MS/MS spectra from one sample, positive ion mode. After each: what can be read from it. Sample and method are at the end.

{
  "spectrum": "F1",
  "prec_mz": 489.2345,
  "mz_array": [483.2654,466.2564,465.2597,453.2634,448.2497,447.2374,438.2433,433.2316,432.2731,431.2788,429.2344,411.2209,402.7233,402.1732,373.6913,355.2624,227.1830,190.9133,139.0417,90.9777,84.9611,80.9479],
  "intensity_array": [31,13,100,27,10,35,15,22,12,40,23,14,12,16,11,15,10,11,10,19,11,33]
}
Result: No confident match or formula. Eluted at 4.9 min.

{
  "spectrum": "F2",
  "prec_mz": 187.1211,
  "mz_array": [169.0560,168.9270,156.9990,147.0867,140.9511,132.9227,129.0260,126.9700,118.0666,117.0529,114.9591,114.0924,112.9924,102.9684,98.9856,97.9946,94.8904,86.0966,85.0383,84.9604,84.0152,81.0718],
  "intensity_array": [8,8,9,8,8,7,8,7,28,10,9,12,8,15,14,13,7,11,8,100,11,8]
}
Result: By mass alone: 86.0966 C5H12N+. Eluted at 5.0 min.

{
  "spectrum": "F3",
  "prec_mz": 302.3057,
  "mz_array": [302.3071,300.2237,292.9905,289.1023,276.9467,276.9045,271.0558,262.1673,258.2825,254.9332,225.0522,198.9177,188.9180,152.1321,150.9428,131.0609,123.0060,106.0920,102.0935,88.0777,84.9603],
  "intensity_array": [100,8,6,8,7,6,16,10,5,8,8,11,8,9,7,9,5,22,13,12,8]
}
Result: Ion formula probably C18H40NO2+. Eluted at 5.1 min.

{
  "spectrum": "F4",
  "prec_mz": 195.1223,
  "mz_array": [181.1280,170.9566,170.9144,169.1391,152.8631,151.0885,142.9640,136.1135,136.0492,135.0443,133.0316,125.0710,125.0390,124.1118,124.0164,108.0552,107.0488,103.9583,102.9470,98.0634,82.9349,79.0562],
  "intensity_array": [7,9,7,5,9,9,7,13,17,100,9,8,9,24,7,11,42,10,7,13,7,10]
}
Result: Ion formula probably C11H16NO2+. The selected precursor is its M+1 isotope peak. Eluted at 5.4 min.

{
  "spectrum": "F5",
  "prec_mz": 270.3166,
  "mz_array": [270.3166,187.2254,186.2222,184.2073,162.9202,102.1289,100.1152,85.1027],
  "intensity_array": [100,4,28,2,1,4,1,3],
  "assignment": ["C18H40N+ (precursor)","","C12H28N+","","","","",""]
}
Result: Composition C18H40N+; not identified further. Likely class: Organonitrogen compounds. A better scan would help confirm this. Eluted at 5.4 min.

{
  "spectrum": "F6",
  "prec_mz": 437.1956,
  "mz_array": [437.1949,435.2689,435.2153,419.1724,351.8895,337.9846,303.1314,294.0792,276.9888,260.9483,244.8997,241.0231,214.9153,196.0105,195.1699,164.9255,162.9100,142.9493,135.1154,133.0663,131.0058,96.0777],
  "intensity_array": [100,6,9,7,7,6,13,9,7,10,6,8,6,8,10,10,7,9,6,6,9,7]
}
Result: Ion formula probably C24H30NaO6+. A better scan would help confirm this. Eluted at 5.5 min.

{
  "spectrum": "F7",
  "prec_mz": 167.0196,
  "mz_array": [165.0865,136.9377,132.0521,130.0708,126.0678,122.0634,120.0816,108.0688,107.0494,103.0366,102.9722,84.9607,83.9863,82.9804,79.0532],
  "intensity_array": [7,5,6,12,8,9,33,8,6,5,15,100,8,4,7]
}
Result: No confident match or formula. Eluted at 5.6 min.

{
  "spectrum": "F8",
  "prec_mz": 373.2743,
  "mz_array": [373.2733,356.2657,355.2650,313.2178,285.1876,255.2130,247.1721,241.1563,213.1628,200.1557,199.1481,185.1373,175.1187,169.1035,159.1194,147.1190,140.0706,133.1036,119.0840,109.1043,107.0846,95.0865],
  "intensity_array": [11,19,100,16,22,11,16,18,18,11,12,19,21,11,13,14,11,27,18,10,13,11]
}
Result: Composition C24H37O3+; not identified further. Eluted at 5.6 min.

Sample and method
Sample origin: Enterococcus faecium
Mass spectrometer: maXis
Strain: Enterococcus faecium E417
Extract: methanol
Medium: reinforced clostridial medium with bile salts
Time: 72 h anaerobic incubation
Method: polar C18 reverse phase, positive ESI, maXis Q-ToF
Material: bacterial culture
Project: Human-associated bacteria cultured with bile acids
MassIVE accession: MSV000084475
